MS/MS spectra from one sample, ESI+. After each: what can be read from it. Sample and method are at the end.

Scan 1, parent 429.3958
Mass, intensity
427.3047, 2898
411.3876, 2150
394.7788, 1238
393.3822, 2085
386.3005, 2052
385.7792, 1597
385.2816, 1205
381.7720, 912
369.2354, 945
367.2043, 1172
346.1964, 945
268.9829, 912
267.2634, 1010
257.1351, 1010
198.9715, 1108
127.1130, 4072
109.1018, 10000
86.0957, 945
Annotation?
Best ion formula, uncertain: C26H53O4+. Estimated probability 0.86. Eluted at 9.2 min.
Annotated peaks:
- 411.3876 = C26H51O3+ loss of H2O
- 127.1130 = C8H15O+
- 109.1018 = C8H13+

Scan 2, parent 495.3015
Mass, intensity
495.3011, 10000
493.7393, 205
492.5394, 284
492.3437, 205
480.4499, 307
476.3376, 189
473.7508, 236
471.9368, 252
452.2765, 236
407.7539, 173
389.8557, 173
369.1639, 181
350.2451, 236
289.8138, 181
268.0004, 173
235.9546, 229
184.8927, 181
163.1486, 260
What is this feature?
The ion is C29H45NaO3P+. Another ion of the same compound would help confirm this. Eluted at 9.3 min.

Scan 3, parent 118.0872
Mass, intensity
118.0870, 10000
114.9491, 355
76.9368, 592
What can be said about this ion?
Best ion formula, uncertain: C5H12NO2+. A better scan would help confirm this. Eluted at 9.3 min.

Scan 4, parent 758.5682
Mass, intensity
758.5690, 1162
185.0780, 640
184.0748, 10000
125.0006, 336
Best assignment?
Tentatively the lipid PC 34:2 (C42H80NO8P, [M+H]+). Estimated probability 0.54. Eluted at 9.4 min.
Annotated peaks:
- 758.5690 = C42H81NO8P+ (precursor)
- 184.0748 = C5H15NO4P+

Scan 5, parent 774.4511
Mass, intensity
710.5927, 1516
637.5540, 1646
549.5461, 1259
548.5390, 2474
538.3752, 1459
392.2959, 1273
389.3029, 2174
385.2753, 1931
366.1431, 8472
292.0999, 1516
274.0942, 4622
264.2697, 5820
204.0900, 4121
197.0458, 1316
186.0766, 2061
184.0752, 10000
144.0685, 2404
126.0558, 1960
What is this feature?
Formula: undetermined. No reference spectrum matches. Eluted at 9.5 min.

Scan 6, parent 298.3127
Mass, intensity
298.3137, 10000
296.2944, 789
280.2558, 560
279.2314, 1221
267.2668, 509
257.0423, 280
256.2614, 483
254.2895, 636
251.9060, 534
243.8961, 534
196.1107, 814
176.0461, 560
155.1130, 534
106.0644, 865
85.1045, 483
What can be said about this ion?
Best ion formula, uncertain: C19H40NO+. A better scan would help confirm this. Eluted at 9.5 min.

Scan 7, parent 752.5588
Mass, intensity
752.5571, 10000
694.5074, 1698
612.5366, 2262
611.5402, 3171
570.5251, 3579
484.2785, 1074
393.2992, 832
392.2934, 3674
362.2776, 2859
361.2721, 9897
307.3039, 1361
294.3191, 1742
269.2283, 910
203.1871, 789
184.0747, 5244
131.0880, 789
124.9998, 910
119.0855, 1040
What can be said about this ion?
The ion is C43H79NO7P+. Eluted at 9.5 min.

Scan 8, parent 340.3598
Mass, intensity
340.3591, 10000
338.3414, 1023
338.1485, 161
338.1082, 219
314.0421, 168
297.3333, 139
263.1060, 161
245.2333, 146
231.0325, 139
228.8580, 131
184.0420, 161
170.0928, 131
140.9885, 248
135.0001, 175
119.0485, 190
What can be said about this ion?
Best ion formula, uncertain: C22H46NO+. A better scan would help confirm this. Eluted at 9.6 min.

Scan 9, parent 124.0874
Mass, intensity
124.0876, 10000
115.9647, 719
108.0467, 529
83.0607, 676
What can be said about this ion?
The ion is C6H10N3+. Eluted at 9.6 min.

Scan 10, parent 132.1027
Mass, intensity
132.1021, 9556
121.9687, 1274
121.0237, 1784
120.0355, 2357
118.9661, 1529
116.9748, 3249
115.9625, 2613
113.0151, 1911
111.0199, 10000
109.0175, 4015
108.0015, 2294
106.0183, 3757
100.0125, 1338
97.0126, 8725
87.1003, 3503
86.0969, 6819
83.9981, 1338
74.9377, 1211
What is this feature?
Best ion formula, uncertain: C6H14NO2+. Much of the strong signal is not assigned to this ion. Eluted at 9.6 min.

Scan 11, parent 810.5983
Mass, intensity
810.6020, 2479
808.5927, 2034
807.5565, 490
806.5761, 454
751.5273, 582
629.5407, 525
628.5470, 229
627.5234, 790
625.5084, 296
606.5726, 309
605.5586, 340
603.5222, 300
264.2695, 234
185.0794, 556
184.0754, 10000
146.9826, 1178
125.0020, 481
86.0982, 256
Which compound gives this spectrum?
Likely formula C46H84NO8P ([M+H]+, ion C46H85NO8P+). Estimated probability 0.89. Eluted at 9.7 min.
Annotated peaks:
- 810.6020 = C46H85NO8P+ (precursor)
- 751.5273 = C43H76O8P+ loss of C3H9N
- 184.0754 = C5H15NO4P+

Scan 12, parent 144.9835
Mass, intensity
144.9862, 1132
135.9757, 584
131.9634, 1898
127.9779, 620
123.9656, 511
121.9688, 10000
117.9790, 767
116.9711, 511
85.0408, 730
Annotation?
Reads as inorganic or metal-containing ion. Estimated probability 0.80. Eluted at 9.9 min.

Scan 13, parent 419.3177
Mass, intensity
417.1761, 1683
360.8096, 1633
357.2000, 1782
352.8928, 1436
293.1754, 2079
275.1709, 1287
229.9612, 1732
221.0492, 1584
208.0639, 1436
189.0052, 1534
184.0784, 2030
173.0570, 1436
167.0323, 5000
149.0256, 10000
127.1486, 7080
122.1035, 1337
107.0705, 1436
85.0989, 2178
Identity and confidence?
The ion is C26H43O4+. Much of the strong signal is not assigned to this ion. Eluted at 10.1 min.

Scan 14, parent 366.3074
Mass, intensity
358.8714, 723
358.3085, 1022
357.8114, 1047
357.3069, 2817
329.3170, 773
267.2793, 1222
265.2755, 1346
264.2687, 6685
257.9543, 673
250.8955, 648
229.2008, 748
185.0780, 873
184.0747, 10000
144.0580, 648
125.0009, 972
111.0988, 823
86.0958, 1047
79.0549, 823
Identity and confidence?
Low-mass fragments fit 86.0958 C5H12N+, 79.0549 C6H7+. Formula: undetermined. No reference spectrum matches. Eluted at 10.1 min.

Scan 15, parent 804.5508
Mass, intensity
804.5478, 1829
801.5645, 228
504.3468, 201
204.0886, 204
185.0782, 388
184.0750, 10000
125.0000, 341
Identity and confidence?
Tentatively the lipid PC 38:7 (C46H78NO8P, [M+H]+). A better scan would help confirm this. Estimated probability 0.65. Eluted at 10.3 min.
Annotated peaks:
- 184.0750 = C5H15NO4P+

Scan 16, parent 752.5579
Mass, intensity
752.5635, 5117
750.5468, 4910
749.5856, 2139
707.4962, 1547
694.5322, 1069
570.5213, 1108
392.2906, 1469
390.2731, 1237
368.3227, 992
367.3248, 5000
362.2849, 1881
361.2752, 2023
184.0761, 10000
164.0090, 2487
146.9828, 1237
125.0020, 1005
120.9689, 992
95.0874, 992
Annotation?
Best ion formula, uncertain: C43H79NO7P+. Estimated probability 0.58. Eluted at 10.3 min.
Annotated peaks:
- 752.5635 = C43H79NO7P+ (precursor)
- 694.5322 = C41H75O6P+•
- 361.2752 = C23H37O3+
- 184.0761 = C12H10NO+
- 120.9689 = C2H2O4P+

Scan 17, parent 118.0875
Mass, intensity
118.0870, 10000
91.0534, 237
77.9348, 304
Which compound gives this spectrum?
Best ion formula, uncertain: C5H12NO2+. A better scan would help confirm this. Eluted at 10.4 min.

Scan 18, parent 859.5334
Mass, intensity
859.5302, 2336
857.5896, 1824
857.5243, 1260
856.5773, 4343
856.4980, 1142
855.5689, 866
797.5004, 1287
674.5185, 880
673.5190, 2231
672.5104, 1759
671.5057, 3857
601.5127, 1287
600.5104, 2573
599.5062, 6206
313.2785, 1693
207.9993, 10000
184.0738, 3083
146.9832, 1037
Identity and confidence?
Probably PS 40:6, C46H78NO10P, as [M+Na]+. The selected precursor is its M+1 isotope peak. Estimated probability 0.73. Eluted at 10.4 min.

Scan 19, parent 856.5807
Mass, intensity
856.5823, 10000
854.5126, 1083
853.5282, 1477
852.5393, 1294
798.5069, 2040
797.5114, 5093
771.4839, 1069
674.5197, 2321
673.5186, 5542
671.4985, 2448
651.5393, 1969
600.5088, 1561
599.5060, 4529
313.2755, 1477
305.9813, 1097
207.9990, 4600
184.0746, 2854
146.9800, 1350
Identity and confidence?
Tentatively the lipid PC 40:6 (C48H84NO8P, [M+Na]+). A better scan would help confirm this. Estimated probability 0.69. Eluted at 10.5 min.
Annotated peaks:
- 856.5823 = C48H84NNaO8P+ (precursor)
- 798.5069 = C44H74NNaO8P+ loss of C4H10
- 797.5114 = C45H75NaO8P+ loss of C3H9N
- 771.4839 = C42H71NNaO8P+•
- 313.2755 = C19H37O3+
- 207.9990 = C3H8NNaO6P+

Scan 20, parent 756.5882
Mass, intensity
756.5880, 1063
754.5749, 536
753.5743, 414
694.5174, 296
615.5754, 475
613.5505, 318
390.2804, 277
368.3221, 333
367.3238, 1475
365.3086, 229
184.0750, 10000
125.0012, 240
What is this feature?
Best ion formula, uncertain: C43H83NO7P+. Likely class: Glycerophospholipids. Estimated probability 0.81. Eluted at 10.6 min.
Annotated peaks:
- 756.5880 = C43H83NO7P+ (precursor)
- 615.5754 = C41H75O3+
- 367.3238 = C23H43O3+
- 184.0750 = C5H15NO4P+

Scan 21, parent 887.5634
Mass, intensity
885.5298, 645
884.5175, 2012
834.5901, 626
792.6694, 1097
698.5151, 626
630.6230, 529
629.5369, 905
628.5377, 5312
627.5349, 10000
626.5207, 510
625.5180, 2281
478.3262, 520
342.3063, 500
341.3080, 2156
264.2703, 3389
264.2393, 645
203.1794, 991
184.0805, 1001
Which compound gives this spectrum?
Probably PI 38:4, C47H83O13P, as [M+H]+. Estimated probability 0.74. Eluted at 10.6 min.
Annotated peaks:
- 627.5349 = C41H71O4+
- 341.3080 = C21H41O3+
- 203.1794 = C15H23+

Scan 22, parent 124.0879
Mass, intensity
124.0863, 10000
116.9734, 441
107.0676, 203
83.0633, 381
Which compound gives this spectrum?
Best ion formula, uncertain: C6H10N3+. A better scan would help confirm this. Eluted at 10.7 min.

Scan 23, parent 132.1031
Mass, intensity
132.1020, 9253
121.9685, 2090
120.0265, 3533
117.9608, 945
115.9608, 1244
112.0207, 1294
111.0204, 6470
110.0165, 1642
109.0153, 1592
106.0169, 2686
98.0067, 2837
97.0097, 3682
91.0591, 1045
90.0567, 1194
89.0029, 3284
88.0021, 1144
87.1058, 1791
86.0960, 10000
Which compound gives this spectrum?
[M+H]+ of C6H13NO2; a weak lead is Leucine, CC(C)CC(N)C(=O)O or something close to it. Much of the strong signal is not assigned to this ion. Eluted at 10.8 min.

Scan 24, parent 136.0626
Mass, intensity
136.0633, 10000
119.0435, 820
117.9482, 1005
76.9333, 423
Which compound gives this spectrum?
Best ion formula, uncertain: C5H6N5+. Eluted at 10.9 min.

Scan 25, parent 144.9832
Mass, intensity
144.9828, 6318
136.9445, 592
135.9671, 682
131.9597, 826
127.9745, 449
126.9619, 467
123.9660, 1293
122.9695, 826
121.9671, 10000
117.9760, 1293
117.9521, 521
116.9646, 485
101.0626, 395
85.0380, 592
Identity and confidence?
Reads as inorganic or metal-containing ion. Estimated probability 0.80. Eluted at 11.0 min.

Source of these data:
Organism or sample type: Mus musculus
Mass spectrometer: Bruker impact HD (Q-TOF)
Preparation in this study: Untargeted LC-MS/MS on a Bruker impact HD Q-TOF of extracts from maternal and fetal tissues, serum, urine, feces and cecal content.
Sample: time: embryonic day 17.5; material: maternal brain
Title: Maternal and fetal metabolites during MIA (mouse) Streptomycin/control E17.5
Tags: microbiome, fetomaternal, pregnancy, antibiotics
